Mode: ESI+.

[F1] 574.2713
59.050 (27, C3H7O+), 81.034 (16, C5H5O+), 85.028 (9, C4H5O2+), 89.060 (20, C4H9O2+), 95.049 (20, C6H7O+), 99.044 (22, C5H7O2+), 109.029 (7, C6H5O2+), 111.044 (7, C6H7O2+), 113.060 (5, C6H9O2+), 125.059 (7, C7H9O2+), 127.075 (7, C7H11O2+), 133.086 (13, C6H13O3+), 141.055 (28, C7H9O3+), 155.070 (100, C8H11O3+), 159.066 (15, C7H11O4+), 173.081 (15, C8H13O4+), 402.991 (5), 408.040 (5)
Annotation?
C23H44NO15+; most likely C23H40O15 as [M+NH4]+. No structure assigned. Estimated probability 0.79. Retention time: 4.4 min.

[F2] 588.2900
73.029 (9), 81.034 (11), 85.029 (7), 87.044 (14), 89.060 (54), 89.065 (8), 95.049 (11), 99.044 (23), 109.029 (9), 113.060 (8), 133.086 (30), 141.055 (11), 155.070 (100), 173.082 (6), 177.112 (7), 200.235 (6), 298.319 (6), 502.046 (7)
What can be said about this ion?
By mass alone: 155.070 C8H11O3+, 141.055 C7H9O3+, 133.086 C6H13O3+, 113.060 C6H9O2+, 109.029 C6H5O2+, 99.044 C5H7O2+, 95.049 C6H7O+, 89.060 C4H9O2+, 87.044 C4H7O2+, 85.029 C4H5O2+, 81.034 C5H5O+, 73.029 C3H5O2+. Often a marker: 133.086 (polyethylene glycol unit), 89.060 (polyethylene glycol unit); isomers are possible. Retention time: 4.3 min.

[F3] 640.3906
73.065 (3), 87.044 (15, C4H7O2+), 89.060 (80, C4H9O2+ from *CCOCCO), 91.054 (5, C7H7+), 93.070 (18, C7H9+), 103.054 (3), 119.049 (3), 119.086 (2), 121.065 (100, C8H9O+ from *CCOc1ccccc1), 122.068 (3), 131.070 (3), 133.086 (45, C6H13O3+ from *CCOCCOCCO), 147.081 (9, C10H11O+), 149.096 (3), 165.091 (38, C10H13O2+ from *CCOCCOc1ccccc1), 177.112 (10, C8H17O4+ from *CCOCCOCCOCCO), 209.117 (11, C12H17O3+ from *CCOCCOCCOc1ccccc1)
Annotation?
Likely OCCOCCOCCOCCOCCOCCOCCOCCOCCOCCOCCOCCOc1ccccc1 (C30H54O13, [M+NH4]+). Class: Phenol ethers. Estimated probability 0.75. Retention time: 4.3 min.
Chance of each structure for C30H54O13 [M+NH4]+: OCCOCCOCCOCCOCCOCCOCCOCCOCCOCCOCCOCCOc1ccccc1 (75%) | something else (25%)

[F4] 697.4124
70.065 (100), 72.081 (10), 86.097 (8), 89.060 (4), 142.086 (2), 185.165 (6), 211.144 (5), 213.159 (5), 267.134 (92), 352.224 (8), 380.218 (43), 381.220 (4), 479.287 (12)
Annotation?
By mass alone: 86.097 C5H12N+, 72.081 C4H10N+, 70.065 C4H8N+. Often a marker: 70.065 (proline immonium); isomers are possible. Retention time: 4.3 min.

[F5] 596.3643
87.044 (15, C4H7O2+), 89.060 (83, C4H9O2+ from *CCOCCO), 91.054 (4, C7H7+), 93.070 (18, C7H9+), 103.054 (3), 119.049 (3), 121.065 (100, C8H9O+ from *CCOc1ccccc1), 122.068 (5), 131.070 (3), 133.086 (47, C6H13O3+ from *CCOCCOCCO), 147.080 (8, C10H11O+), 165.091 (38, C10H13O2+ from *CCOCCOc1ccccc1), 166.094 (3), 177.112 (11, C8H17O4+ from *CCOCCOCCOCCO), 209.117 (9, C12H17O3+ from *CCOCCOCCOc1ccccc1)
Best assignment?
Likely OCCOCCOCCOCCOCCOCCOCCOCCOCCOCCOCCOc1ccccc1 (C28H50O12, [M+NH4]+). Class: Phenol ethers. Estimated probability 0.77. Retention time: 4.3 min.
Chance of each structure for C28H50O12 [M+NH4]+: OCCOCCOCCOCCOCCOCCOCCOCCOCCOCCOCCOc1ccccc1 (77%) | something else (23%)

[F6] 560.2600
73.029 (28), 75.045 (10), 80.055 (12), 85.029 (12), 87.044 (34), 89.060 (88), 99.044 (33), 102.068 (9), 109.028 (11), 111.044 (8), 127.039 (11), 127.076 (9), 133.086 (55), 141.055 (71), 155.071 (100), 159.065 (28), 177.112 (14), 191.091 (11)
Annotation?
Candidate ion formulas, none certain: C28H38N3O9+ 0.27. By mass alone: 159.065 C7H11O4+, 155.071 C8H11O3+, 141.055 C7H9O3+, 133.086 C6H13O3+, 127.076 C7H11O2+, 127.039 C6H7O3+, 111.044 C6H7O2+, 109.028 C6H5O2+, 99.044 C5H7O2+, 89.060 C4H9O2+, 87.044 C4H7O2+, 85.029 C4H5O2+, 75.045 C3H7O2+, 73.029 C3H5O2+. Often a marker: 133.086 (polyethylene glycol unit), 89.060 (polyethylene glycol unit); isomers are possible. Retention time: 4.4 min.

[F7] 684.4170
73.065 (3), 87.044 (16, C4H7O2+), 89.060 (83, C4H9O2+), 91.054 (6, C7H7+), 93.070 (19, C7H9+), 117.091 (3), 119.049 (3), 121.065 (100, C8H9O+), 122.068 (4), 131.071 (5, C6H11O3+), 133.086 (45, C6H13O3+), 147.080 (9, C10H11O+), 149.096 (3), 165.091 (37, C10H13O2+), 175.097 (2), 177.112 (10, C8H17O4+), 191.106 (3), 209.117 (11, C12H17O3+)
Annotation?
[M+NH4]+ of C32H58O14; best candidate, uncertain: OCCOCCOCCOCCOCCOCCOCCOCCOCCOCCOCCOCCOCCOc1ccccc1. Class: Phenol ethers. Estimated probability 0.61. Retention time: 4.4 min.
Chance of each structure for C32H58O14 [M+NH4]+: OCCOCCOCCOCCOCCOCCOCCOCCOCCOCCOCCOCCOCCOc1ccccc1 (61%) | something else (39%)

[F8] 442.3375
57.034 (2), 59.050 (100, C3H7O+), 89.060 (4, C4H9O2+ from *COC(C)CO), 104.111 (2), 115.075 (3), 117.091 (34, C6H13O2+), 175.132 (15, C9H19O3+), 197.854 (2), 306.841 (3)
What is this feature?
Likely PPG (7), CC(O)COC(C)COC(C)COC(C)COC(C)COC(C)COC(C)CO (C21H44O8, [M+NH4]+). Class: Organooxygen compounds. Estimated probability 0.85. Retention time: 4.3 min.
Chance of each structure for C21H44O8 [M+NH4]+: PPG (7), CC(O)COC(C)COC(C)COC(C)COC(C)COC(C)COC(C)CO (85%) | CC(O)COCC(C)OCC(C)OCC(C)OCC(C)OCC(C)OCC(C)O (3%) | something else (12%)

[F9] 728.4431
73.065 (3), 87.044 (17, C4H7O2+), 89.060 (79, C4H9O2+), 91.054 (7, C7H7+), 93.070 (20, C7H9+), 103.054 (3), 119.049 (3), 119.086 (2), 121.065 (100, C8H9O+), 122.068 (3), 131.070 (4, C6H11O3+), 133.086 (42, C6H13O3+), 135.081 (2), 147.081 (8, C10H11O+), 149.096 (3), 165.091 (35, C10H13O2+), 177.112 (9, C8H17O4+), 209.117 (9, C12H17O3+)
What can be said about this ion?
[M+NH4]+ of C34H62O15; best candidate, uncertain: OCCOCCOCCOCCOCCOCCOCCOCCOCCOCCOCCOCCOCCOCCOc1ccccc1. Class: Phenol ethers. Estimated probability 0.64. Retention time: 4.4 min.
Chance of each structure for C34H62O15 [M+NH4]+: OCCOCCOCCOCCOCCOCCOCCOCCOCCOCCOCCOCCOCCOCCOc1ccccc1 (64%) | something else (36%)

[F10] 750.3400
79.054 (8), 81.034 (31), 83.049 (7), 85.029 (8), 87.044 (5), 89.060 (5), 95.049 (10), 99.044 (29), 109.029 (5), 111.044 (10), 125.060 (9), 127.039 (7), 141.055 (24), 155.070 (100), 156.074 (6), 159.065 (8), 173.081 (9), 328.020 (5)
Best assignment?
By mass alone: 173.081 C8H13O4+, 155.070 C8H11O3+, 141.055 C7H9O3+, 127.039 C6H7O3+, 125.060 C7H9O2+, 111.044 C6H7O2+, 99.044 C5H7O2+, 95.049 C6H7O+, 85.029 C4H5O2+, 83.049 C5H7O+, 81.034 C5H5O+, 79.054 C6H7+. Retention time: 4.4 min.

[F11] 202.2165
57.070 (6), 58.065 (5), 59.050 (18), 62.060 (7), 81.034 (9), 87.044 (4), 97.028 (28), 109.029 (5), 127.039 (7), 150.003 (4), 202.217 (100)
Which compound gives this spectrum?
C12H28NO+; most likely C12H27NO as [M+H]+. No structure assigned. Retention time: 4.3 min.

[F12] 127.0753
53.039 (4, C4H5+ (loss of C3H6O2)), 65.039 (3, C5H5+ (loss of C2H6O2)), 67.055 (8, C5H7+ (loss of C2H4O2)), 69.034 (3, C4H5O+ (loss of C3H6O)), 71.049 (4, C4H7O+ (loss of C3H4O)), 81.034 (16, C5H5O+ (loss of C2H6O)), 82.042 (2), 84.960 (8), 85.029 (2, C4H5O2+ (loss of C3H6)), 95.049 (51, C6H7O+ (loss of CH4O)), 96.052 (2), 97.028 (2), 97.065 (13, C6H9O+ (loss of CH2O)), 99.044 (2, C5H7O2+ (loss of C2H4)), 102.970 (2), 109.028 (3), 112.052 (4), 127.075 (100, C7H11O2+ precursor)
Annotation?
C7H11O2+; most likely C7H10O2 as [M+H]+. No structure assigned. Estimated probability 0.75. Retention time: 4.4 min.

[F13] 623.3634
73.029 (5, C3H5O2+), 73.065 (4), 79.054 (3), 82.955 (3), 83.050 (4), 87.044 (18, C4H7O2+), 89.060 (100, C4H9O2+ from *CCOCCO), 93.070 (16, C7H9+), 99.979 (3), 121.065 (91, C8H9O+ from *CCOc1ccccc1), 133.086 (42, C6H13O3+ from *CCOCCOCCO), 147.080 (7, C10H11O+), 165.091 (38, C10H13O2+ from *CCOCCOc1ccccc1), 177.113 (5, C8H17O4+ from *CCOCCOCCOCCO), 209.117 (5, C12H17O3+ from *CCOCCOCCOc1ccccc1), 347.957 (3), 420.054 (4), 446.336 (4)
Best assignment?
Likely OCCOCCOCCOCCOCCOCCOCCOCCOCCOCCOCCOCCOc1ccccc1 (C30H54O13, [M+H]+). Class: Phenol ethers. Estimated probability 0.71. Retention time: 4.3 min.
Chance of each structure for C30H54O13 [M+H]+: OCCOCCOCCOCCOCCOCCOCCOCCOCCOCCOCCOCCOc1ccccc1 (71%) | something else (29%)

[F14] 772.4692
73.065 (4), 79.055 (3), 81.034 (3), 83.050 (3), 87.044 (20, C4H7O2+), 89.060 (82, C4H9O2+ from *CCOCCO), 91.054 (4, C7H7+), 93.070 (19, C7H9+), 95.049 (3), 105.070 (2), 121.065 (100, C8H9O+ from *CCOc1ccccc1), 131.070 (3), 133.086 (37, C6H13O3+ from *CCOCCOCCO), 147.081 (7, C10H11O+), 165.091 (32, C10H13O2+ from *CCOCCOc1ccccc1), 175.097 (3), 177.113 (11, C8H17O4+ from *CCOCCOCCOCCO), 209.117 (10, C12H17O3+ from *CCOCCOCCOc1ccccc1)
Identity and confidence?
Likely OCCOCCOCCOCCOCCOCCOCCOCCOCCOCCOCCOCCOCCOCCOCCOc1ccccc1 (C36H66O16, [M+NH4]+). Class: Phenol ethers. Estimated probability 0.72. Retention time: 4.4 min.
Chance of each structure for C36H66O16 [M+NH4]+: OCCOCCOCCOCCOCCOCCOCCOCCOCCOCCOCCOCCOCCOCCOCCOc1ccccc1 (72%) | something else (28%)

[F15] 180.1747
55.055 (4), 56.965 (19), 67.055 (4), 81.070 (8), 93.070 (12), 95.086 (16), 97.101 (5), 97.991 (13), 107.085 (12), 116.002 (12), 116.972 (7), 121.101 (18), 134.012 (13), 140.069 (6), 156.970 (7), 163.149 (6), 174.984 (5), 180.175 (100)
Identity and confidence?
Composition C12H22N+; not identified further. This scan alone may not settle the call. Retention time: 4.3 min.

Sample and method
Organism or sample type: Homo sapiens
Acquired on: Q Exactive
Sample: material: saliva; time: 12:00 h; extract: 80% methanol
Dataset: SEED - Saliva Dataset
Tags: saliva, human, SEED
